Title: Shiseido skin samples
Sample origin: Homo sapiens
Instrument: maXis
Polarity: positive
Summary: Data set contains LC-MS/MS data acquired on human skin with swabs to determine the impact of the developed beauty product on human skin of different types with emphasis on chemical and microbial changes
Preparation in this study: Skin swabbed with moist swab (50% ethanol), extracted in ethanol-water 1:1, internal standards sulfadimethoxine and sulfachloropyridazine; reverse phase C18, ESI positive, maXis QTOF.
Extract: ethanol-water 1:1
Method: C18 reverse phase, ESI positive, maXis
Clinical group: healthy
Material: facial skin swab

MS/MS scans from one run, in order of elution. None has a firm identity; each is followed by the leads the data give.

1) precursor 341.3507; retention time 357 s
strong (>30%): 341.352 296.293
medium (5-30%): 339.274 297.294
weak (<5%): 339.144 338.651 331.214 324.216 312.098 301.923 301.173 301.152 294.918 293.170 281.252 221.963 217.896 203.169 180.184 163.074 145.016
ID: C21H45N2O+; most likely C21H44N2O as [M+H]+. No structure assigned. A better scan would help confirm this.
Candidates for C21H44N2O [M+H]+, with the chance of each: N-[3-(dimethylamino)propyl]hexadecanamide, CCCCCCCCCCCCCCCC(=O)NCCCN(C)C (0.32); N-[2-(dimethylamino)ethyl]heptadecanamide, CCCCCCCCCCCCCCCCC(=O)NCCN(C)C (0.04); other (0.64)
Peak formulas, by exact mass: 296.293 C19H38NO+ loss of C2H7N; 341.352 C21H45N2O+ (precursor)

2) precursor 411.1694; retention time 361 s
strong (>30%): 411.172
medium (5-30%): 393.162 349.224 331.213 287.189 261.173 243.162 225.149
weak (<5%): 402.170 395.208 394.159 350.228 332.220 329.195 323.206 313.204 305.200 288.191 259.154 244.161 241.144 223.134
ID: Losses from the precursor: H2O to 393.162, SO3 to 331.213. Ranked ion formulas (unconfirmed): C17H33O7P2+, score 0.40.

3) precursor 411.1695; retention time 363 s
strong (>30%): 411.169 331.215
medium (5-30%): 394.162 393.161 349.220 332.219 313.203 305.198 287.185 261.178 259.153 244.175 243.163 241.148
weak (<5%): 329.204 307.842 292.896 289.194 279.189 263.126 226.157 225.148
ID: Losses from the precursor: H2O to 393.161, SO3 to 331.215. Ranked ion formulas (unconfirmed): C18H27N4O5S+, score 0.08.

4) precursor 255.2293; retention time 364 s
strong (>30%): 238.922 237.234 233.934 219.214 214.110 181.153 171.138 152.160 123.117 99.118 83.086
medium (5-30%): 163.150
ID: Ion formula C16H31O2+; adduct and structure open. A better scan would help confirm this. Much of the strong signal is not assigned to this ion.

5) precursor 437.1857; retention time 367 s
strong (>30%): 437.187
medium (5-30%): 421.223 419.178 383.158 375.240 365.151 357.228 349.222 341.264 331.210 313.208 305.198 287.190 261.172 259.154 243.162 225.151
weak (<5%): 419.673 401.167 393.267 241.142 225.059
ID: Losses from the precursor: H2O to 419.178, 2 H2O to 401.167, SO3 to 357.228. Ranked ion formulas (unconfirmed): C19H35O7P2+, score 0.48.

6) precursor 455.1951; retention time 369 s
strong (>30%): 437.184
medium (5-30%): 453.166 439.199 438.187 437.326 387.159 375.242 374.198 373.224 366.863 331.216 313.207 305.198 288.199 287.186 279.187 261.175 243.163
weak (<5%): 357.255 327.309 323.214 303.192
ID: Losses from the precursor: H2O to 437.184, SO3 to 375.242.

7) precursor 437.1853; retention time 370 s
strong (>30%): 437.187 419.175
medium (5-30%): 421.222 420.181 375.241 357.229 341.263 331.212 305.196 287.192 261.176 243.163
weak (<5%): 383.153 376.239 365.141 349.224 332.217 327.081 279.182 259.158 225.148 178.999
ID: Losses from the precursor: H2O to 419.175. Ranked ion formulas (unconfirmed): C19H35O7P2+, score 0.31.

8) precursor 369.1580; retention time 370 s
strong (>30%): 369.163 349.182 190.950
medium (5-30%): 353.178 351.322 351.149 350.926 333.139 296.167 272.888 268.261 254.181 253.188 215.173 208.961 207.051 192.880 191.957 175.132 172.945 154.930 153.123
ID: Losses from the precursor: H2O to 351.149, 2 H2O to 333.139.

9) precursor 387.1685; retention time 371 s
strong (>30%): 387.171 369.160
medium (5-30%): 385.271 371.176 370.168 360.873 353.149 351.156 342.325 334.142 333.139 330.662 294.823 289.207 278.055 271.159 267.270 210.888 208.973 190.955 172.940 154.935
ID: Losses from the precursor: H2O to 369.160, 3 H2O to 333.139.

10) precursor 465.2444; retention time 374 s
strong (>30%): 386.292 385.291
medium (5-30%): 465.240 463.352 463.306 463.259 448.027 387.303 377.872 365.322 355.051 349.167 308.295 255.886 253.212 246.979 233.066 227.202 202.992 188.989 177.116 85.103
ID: Tentatively CCCCCCCCCCCCOCCOCCOCCOCCOS(=O)(=O)O or a related isomer (C20H42O8S, [M+Na]+). A better scan would help confirm this.
Candidates for C20H42O8S [M+Na]+, with the chance of each: CCCCCCCCCCCCOCCOCCOCCOCCOS(=O)(=O)O (0.52); other (0.48)
Peak formulas, by exact mass: 227.202 C14H27O2+; 253.212 C14H30NaO2+; 349.167 C14H30NaO6S+; 385.291 C20H42NaO5+ loss of SO3

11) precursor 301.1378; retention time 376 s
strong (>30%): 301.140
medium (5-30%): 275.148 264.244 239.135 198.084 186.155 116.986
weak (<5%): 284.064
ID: Ion formula C16H22NaO4+; adduct and structure open. This ion alone may not settle the call.

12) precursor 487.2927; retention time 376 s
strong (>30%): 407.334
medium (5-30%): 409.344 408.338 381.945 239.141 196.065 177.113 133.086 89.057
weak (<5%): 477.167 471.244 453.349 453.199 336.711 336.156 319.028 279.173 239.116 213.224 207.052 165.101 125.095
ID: C22H47O9S+; most likely C22H46O9S as [M+H]+. No structure assigned. This ion alone may not settle the call.
Peak formulas, by exact mass: 133.086 C6H13O3+; 177.113 C8H17O4+; 207.052 C7H11O7+; 239.141 C17H19O+; 407.334 C22H47O6+ loss of SO3

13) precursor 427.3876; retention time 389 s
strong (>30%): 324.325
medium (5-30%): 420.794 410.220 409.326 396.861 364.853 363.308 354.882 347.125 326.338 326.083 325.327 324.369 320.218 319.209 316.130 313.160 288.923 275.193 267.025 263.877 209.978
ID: Tentatively carboxymethyl-dimethyl-[3-(octadecanoylamino)propyl]azanium, CCCCCCCCCCCCCCCCCC(=O)NCCC[N+](C)(C)CC(=O)[O-] or a related isomer (C25H50N2O3, [M+H]+). A better scan would help confirm this.
Candidates for C25H50N2O3 [M+H]+, with the chance of each: carboxymethyl-dimethyl-[3-(octadecanoylamino)propyl]azanium, CCCCCCCCCCCCCCCCCC(=O)NCCC[N+](C)(C)CC(=O)[O-] (0.53); CC(C)CCCCCCCCCCCCCCC(=O)NCCC[N+](C)(C)CC(=O)[O-] (0.04); other (0.43)
Peak formulas, by exact mass: 324.325 C21H42NO+; 326.338 C21H44NO+

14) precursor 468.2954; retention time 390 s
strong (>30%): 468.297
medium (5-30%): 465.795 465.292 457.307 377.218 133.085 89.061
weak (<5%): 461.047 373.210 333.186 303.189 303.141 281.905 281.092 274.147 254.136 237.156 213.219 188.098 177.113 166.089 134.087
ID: Fragments with one fitting formula: 89.061 C4H9O2+. Often a marker: 89.061 (polyethylene glycol unit); isomers are possible.

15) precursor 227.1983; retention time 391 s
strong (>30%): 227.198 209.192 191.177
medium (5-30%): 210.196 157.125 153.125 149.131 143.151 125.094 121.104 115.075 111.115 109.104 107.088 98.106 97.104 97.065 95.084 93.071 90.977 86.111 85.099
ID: C14H27O2+; most likely C14H26O2 as [M+H]+. No structure assigned.
Candidates for C14H26O2 [M+H]+, with the chance of each: delta-Tetradecalactone, CCCCCCCCCC1CCCC(=O)O1 (0.19); other (0.81)
Peak formulas, by exact mass: 93.071 C7H9+; 95.084 C7H11+; 97.065 C6H9O+; 111.115 C8H15+; 115.075 C6H11O2+; 149.131 C11H17+ loss of C3H10O2; 191.177 C14H23+ loss of 2 H2O; 209.192 C14H25O+ loss of H2O

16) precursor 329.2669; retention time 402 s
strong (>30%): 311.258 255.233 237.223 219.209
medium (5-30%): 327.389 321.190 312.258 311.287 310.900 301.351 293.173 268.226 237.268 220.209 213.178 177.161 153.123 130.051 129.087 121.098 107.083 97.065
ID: C19H37O4+; most likely C19H36O4 as [M+H]+. No structure assigned.
Peak formulas, by exact mass: 97.065 C6H9O+; 219.209 C16H27+; 237.223 C16H29O+ loss of C3H8O3; 255.233 C16H31O2+ loss of C3H6O2; 311.258 C19H35O3+ loss of H2O

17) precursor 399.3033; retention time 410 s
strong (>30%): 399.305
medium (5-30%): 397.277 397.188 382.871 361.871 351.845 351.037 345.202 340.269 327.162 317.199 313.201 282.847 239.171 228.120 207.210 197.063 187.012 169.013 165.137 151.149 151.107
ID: Tentative composition C21H44NaO5+. This ion alone may not settle the call. Much of the strong signal is not assigned to this ion.

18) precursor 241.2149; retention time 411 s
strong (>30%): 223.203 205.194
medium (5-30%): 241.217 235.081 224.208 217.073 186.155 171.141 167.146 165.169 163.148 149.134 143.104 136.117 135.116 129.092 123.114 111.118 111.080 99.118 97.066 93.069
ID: C15H29O2+; most likely C15H28O2 as [M+H]+. No structure assigned.
Peak formulas, by exact mass: 93.069 C7H9+; 97.066 C6H9O+; 99.118 C7H15+; 111.080 C7H11O+; 111.118 C8H15+; 129.092 C7H13O2+; 163.148 C12H19+ loss of C3H10O2; 205.194 C15H25+ loss of 2 H2O; 223.203 C15H27O+ loss of H2O; 241.217 C15H29O2+ (precursor)

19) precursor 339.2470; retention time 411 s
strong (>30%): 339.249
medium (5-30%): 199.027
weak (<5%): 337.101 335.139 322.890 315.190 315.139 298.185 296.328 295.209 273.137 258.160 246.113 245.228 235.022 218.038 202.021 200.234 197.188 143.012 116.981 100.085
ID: Tentative composition C18H36NaO4+. This ion alone may not settle the call.

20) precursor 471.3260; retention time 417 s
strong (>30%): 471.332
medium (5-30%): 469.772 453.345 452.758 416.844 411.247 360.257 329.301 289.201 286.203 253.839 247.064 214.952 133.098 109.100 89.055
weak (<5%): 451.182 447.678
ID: Tentative composition C24H48NaO7+. This ion alone may not settle the call.

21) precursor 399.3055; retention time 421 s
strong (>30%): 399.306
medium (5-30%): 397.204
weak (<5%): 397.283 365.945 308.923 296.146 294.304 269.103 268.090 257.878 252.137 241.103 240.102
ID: Tentative composition C21H44NaO5+. This ion alone may not settle the call.

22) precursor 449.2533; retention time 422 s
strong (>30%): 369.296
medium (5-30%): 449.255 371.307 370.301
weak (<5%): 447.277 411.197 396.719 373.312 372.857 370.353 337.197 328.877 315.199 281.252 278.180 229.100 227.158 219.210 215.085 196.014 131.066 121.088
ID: [M+Na]+ of C20H42O7S; probably 2-[2-(2-tetradecoxyethoxy)ethoxy]ethyl hydrogen sulfate, CCCCCCCCCCCCCCOCCOCCOCCOS(=O)(=O)O or a near isomer.
Candidates for C20H42O7S [M+Na]+, with the chance of each: 2-[2-(2-tetradecoxyethoxy)ethoxy]ethyl hydrogen sulfate, CCCCCCCCCCCCCCOCCOCCOCCOS(=O)(=O)O (0.77); other (0.23)
Peak formulas, by exact mass: 369.296 C20H42NaO4+ loss of SO3; 449.255 C20H42NaO7S+ (precursor)
